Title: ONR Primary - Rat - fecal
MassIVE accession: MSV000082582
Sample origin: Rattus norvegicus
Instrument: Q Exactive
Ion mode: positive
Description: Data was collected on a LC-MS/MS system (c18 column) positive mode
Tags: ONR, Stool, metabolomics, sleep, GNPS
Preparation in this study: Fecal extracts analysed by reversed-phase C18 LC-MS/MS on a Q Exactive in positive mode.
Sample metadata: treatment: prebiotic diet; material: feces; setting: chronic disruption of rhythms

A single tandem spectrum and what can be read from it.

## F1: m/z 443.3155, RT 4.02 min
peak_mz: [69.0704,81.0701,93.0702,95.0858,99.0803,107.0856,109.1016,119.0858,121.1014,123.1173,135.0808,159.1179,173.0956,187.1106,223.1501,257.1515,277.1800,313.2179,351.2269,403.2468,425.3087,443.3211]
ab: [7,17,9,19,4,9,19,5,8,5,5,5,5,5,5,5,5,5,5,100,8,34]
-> Best ion formula, uncertain: C28H43O4+. This scan alone may not settle the call.
